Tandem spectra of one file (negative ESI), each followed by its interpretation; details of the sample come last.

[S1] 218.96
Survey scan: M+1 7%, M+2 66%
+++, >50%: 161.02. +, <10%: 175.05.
The ion is C8H5Cl2O3-. A better scan would help confirm this. Retention 34.3 min. Collision energy 35.

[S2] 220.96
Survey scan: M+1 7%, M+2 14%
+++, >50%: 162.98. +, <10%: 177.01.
Best ion formula, uncertain: C8H5Cl2O3-. The selected precursor is its M+2 isotope peak. Retention 34.3 min. Collision energy 35.

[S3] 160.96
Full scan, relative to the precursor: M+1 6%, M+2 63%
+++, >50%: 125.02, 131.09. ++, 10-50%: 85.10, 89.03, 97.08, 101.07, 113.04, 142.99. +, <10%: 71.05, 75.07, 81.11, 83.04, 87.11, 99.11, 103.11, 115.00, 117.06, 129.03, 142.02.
Best ion formula, uncertain: C6H3Cl2O-. May be an in-source fragment. Retention 34.3 min. Collision energy 35.

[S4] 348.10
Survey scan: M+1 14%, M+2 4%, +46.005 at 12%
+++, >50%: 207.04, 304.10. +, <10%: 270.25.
[M-H]- of C16H19N3O4S; a weak lead is Ampicillin, CC1(C)SC2C(NC(=O)C(N)c3ccccc3)C(=O)N2C1C(=O)O or something close to it. A better scan would help confirm this. Retention 34.3 min. Collision energy 35.
Structure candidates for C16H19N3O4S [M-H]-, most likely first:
Ampicillin, CC1(C)SC2C(NC(=O)C(N)c3ccccc3)C(=O)N2C1C(=O)O, p=0.56
CC1(C)SC2CN(NC(=O)Cc3ccccc3)C(=O)N2C1C(=O)O, p=0.06
Penicillin T, CC1(C)SC2C(NC(=O)Cc3ccc(N)cc3)C(=O)N2C1C(=O)O, p=0.06
cephradine, CC1=C(C(=O)O)N2C(=O)C(NC(=O)C(N)C3=CCC=CC3)C2SC1, p=0.04
something else, p=0.28

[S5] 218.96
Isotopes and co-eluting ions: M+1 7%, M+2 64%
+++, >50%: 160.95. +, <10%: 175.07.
[M-H]- of C8H6Cl2O3, probably 2,4-Dichlorophenoxyacetic acid, O=C(O)COc1ccc(Cl)cc1Cl. Retention 34.4 min. Collision energy 35.

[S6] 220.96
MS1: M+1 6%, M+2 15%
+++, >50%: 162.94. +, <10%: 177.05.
Tentatively 2,4-Dichlorophenoxyacetic acid, O=C(O)COc1ccc(Cl)cc1Cl (C8H6Cl2O3, [M-H]-). Likely class: Benzene and substituted derivatives. The selected precursor is its M+2 isotope peak. Retention 34.4 min. Collision energy 35.

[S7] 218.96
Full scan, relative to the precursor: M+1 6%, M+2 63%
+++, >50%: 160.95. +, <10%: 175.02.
Best ion formula, uncertain: C8H5Cl2O3-. Retention 34.4 min. Collision energy 35.

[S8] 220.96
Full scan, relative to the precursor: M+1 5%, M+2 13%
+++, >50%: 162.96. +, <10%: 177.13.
The ion is C8H5Cl2O3-. The selected precursor is its M+2 isotope peak. Retention 34.4 min. Collision energy 35.

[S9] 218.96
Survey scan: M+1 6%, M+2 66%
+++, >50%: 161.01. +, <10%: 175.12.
Best ion formula, uncertain: C8H5Cl2O3-. A better scan would help confirm this. Retention 34.4 min. Collision energy 35.

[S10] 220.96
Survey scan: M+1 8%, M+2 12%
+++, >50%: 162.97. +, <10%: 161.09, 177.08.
Best ion formula, uncertain: C8H5Cl2O3-. The selected precursor is its M+2 isotope peak. Retention 34.4 min. Collision energy 35.

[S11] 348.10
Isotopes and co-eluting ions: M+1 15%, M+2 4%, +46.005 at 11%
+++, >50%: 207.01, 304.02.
[M-H]- of C16H19N3O4S; a weak lead is Ampicillin, CC1(C)SC2C(NC(=O)C(N)c3ccccc3)C(=O)N2C1C(=O)O or something close to it. A better scan would help confirm this. Retention 34.4 min. Collision energy 35.
Structure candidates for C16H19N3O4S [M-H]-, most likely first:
Ampicillin, CC1(C)SC2C(NC(=O)C(N)c3ccccc3)C(=O)N2C1C(=O)O, p=0.56
CC1(C)SC2CN(NC(=O)Cc3ccccc3)C(=O)N2C1C(=O)O, p=0.06
Penicillin T, CC1(C)SC2C(NC(=O)Cc3ccc(N)cc3)C(=O)N2C1C(=O)O, p=0.06
cephradine, CC1=C(C(=O)O)N2C(=O)C(NC(=O)C(N)C3=CCC=CC3)C2SC1, p=0.04
something else, p=0.28

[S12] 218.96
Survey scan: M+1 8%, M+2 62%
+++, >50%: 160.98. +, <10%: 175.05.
Best ion formula, uncertain: C8H5Cl2O3-. Retention 34.4 min. Collision energy 35.

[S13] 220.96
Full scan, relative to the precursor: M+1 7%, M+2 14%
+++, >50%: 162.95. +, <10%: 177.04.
The ion is C8H5Cl2O3-. The selected precursor is its M+2 isotope peak. Retention 34.4 min. Collision energy 35.

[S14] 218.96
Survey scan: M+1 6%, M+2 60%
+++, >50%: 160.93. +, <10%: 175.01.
Best ion formula, uncertain: C8H5Cl2O3-. Retention 34.5 min. Collision energy 35.

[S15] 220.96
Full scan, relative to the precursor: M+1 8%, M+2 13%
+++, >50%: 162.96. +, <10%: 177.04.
The ion is C8H5Cl2O3-. The selected precursor is its M+2 isotope peak. Retention 34.5 min. Collision energy 35.

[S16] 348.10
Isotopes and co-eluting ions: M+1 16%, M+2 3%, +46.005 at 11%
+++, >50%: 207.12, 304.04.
Best ion formula, uncertain: C16H18N3O4S-. A better scan would help confirm this. Retention 34.5 min. Collision energy 35.

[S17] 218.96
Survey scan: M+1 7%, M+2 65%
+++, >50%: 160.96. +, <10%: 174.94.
[M-H]- of C8H6Cl2O3; a weak lead is 2,4-Dichlorophenoxyacetic acid, O=C(O)COc1ccc(Cl)cc1Cl or something close to it. Retention 34.5 min. Collision energy 35.
Structure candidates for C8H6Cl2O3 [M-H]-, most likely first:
2,4-Dichlorophenoxyacetic acid, O=C(O)COc1ccc(Cl)cc1Cl, p=0.33
something else, p=0.67

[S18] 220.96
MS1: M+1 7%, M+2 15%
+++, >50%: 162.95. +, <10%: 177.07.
The ion is C8H5Cl2O3-. The selected precursor is its M+2 isotope peak. Retention 34.5 min. Collision energy 35.

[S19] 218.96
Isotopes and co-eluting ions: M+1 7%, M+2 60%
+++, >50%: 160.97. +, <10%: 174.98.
The ion is C8H5Cl2O3-. A better scan would help confirm this. Retention 34.5 min. Collision energy 35.

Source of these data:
Listed for the study as a whole: Jatropha curcas, blank sample
MS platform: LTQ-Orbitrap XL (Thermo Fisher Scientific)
Sample metadata: dev stage: stage 4; tissue: fruit; isolate: KDRI2022_SE15_JC0004; organism: Jatropha curcas
Study: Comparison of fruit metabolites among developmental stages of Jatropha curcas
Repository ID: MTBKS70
